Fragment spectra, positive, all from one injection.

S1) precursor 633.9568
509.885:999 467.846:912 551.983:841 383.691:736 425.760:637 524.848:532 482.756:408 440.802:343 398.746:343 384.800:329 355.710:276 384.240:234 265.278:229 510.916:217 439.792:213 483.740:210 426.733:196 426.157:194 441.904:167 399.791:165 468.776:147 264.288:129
Reads as inorganic or metal-containing ion. Elutes at 39.6 min.

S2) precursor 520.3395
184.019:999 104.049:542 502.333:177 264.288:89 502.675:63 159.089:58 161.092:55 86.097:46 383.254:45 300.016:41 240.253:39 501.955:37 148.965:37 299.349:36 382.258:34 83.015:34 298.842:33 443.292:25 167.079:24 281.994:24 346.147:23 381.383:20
Ion formula probably C26H51NO7P+. Elutes at 39.6 min.

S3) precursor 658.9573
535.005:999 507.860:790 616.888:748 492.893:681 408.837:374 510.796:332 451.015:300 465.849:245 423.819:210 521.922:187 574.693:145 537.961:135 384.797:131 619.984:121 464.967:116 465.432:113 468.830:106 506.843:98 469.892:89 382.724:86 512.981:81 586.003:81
Reads as inorganic or metal-containing ion. Elutes at 39.6 min.

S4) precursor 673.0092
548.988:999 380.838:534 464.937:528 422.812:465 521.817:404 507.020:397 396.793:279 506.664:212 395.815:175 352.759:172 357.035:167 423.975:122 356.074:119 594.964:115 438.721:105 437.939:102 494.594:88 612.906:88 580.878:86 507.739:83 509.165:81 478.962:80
Reads as inorganic or metal-containing ion. Elutes at 39.6 min.

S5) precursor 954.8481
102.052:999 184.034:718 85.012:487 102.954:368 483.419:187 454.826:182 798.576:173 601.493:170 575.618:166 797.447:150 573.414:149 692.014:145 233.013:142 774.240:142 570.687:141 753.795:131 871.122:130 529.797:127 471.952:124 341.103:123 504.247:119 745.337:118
Ion formula probably C61H112NO6+. Elutes at 39.6 min.

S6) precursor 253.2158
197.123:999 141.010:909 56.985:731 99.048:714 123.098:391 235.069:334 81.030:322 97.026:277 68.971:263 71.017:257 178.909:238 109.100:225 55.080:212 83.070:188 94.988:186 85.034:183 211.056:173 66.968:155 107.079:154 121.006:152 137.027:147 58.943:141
Not annotated. Elutes at 39.6 min.

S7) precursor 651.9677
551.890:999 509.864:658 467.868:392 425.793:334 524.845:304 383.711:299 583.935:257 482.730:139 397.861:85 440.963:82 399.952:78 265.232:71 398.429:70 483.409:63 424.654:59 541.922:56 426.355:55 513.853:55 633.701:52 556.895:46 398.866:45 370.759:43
Reads as inorganic or metal-containing ion. Elutes at 39.6 min.

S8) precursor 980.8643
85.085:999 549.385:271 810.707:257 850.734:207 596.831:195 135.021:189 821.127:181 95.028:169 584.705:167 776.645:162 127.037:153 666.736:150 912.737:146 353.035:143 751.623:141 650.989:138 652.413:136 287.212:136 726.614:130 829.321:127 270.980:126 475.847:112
Ion formula probably C63H114NO6+. Elutes at 39.6 min.

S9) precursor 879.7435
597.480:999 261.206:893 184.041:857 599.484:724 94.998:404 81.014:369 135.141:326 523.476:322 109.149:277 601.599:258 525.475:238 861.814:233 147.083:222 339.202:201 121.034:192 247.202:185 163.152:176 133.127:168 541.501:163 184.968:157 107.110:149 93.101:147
Ion formula probably C57H99O6+. Some main peaks are unassigned, so the spectrum may be mixed. Elutes at 39.6 min.

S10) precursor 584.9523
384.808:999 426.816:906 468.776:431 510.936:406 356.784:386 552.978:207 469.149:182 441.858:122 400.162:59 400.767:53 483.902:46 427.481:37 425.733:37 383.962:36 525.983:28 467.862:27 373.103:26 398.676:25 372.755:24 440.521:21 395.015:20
Reads as inorganic or metal-containing ion. Elutes at 39.6 min.

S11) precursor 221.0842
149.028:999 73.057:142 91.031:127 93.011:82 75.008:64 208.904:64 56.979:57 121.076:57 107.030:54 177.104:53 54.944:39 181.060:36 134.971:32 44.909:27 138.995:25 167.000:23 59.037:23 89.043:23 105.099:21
Unassigned. Elutes at 39.6 min.

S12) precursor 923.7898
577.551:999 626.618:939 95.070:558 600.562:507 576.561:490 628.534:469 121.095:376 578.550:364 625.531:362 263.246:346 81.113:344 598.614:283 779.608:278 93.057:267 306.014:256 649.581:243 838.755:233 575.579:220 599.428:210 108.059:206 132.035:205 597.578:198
Not annotated. Elutes at 39.7 min.

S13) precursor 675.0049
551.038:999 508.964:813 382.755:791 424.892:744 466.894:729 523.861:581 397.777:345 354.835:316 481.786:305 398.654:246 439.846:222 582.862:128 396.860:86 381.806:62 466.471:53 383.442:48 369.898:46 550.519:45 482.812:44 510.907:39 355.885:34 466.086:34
Reads as inorganic or metal-containing ion. Elutes at 39.7 min.

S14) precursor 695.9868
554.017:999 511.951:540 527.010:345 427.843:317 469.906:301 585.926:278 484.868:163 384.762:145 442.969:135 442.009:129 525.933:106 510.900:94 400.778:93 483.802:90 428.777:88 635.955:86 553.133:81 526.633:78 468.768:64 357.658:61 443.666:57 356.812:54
Reads as inorganic or metal-containing ion. Elutes at 39.7 min.

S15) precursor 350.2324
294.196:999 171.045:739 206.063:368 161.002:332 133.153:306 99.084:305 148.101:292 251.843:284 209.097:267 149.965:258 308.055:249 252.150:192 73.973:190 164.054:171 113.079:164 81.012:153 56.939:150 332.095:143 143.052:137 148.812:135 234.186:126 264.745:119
Ion formula probably C20H32NO4+. Some main peaks are unassigned, so the spectrum may be mixed. Elutes at 39.7 min.

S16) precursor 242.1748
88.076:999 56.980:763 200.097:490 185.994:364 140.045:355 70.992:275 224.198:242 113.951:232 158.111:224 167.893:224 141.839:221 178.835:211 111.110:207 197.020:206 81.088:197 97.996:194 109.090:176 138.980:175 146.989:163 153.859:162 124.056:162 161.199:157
Ion formula probably C13H24NO3+. Elutes at 39.7 min.

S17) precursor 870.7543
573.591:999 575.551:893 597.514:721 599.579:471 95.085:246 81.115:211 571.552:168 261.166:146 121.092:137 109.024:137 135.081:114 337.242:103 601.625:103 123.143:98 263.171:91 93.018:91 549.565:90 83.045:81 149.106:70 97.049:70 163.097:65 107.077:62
Ion formula probably C55H100NO6+. Elutes at 39.7 min.

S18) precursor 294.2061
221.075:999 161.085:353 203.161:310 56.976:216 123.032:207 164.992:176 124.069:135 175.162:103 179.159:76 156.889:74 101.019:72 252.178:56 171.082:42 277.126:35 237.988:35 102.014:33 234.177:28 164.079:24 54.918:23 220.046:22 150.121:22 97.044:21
Ion formula probably C17H28NO3+. Some main peaks are unassigned, so the spectrum may be mixed. Elutes at 39.7 min.

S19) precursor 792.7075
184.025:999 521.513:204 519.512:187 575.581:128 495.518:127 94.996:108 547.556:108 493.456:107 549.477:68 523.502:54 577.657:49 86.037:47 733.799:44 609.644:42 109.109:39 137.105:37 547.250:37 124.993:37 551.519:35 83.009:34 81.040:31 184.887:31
Ion formula probably C49H94NO6+. Elutes at 39.7 min.

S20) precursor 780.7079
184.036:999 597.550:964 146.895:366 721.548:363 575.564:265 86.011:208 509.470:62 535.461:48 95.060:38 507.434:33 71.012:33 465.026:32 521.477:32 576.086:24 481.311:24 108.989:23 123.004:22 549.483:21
Ion formula probably C48H94NO6+. Elutes at 39.7 min.

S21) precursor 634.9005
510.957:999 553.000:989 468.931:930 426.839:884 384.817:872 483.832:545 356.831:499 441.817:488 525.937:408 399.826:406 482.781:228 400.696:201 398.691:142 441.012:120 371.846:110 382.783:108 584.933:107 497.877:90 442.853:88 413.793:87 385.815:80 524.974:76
Reads as inorganic or metal-containing ion. Elutes at 39.7 min.

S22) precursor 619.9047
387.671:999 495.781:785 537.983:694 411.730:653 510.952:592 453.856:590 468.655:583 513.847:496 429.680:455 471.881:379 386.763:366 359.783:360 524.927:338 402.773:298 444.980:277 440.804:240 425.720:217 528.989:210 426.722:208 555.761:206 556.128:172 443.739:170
Reads as inorganic or metal-containing ion. Elutes at 39.7 min.

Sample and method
Source: Homo sapiens
Mass spectrometer: Orbitrap Eclipse
Preparation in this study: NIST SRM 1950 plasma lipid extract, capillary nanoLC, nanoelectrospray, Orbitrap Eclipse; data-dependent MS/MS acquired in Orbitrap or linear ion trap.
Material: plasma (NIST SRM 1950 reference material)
Method: MS/MS in quadrupole linear ion trap
Study: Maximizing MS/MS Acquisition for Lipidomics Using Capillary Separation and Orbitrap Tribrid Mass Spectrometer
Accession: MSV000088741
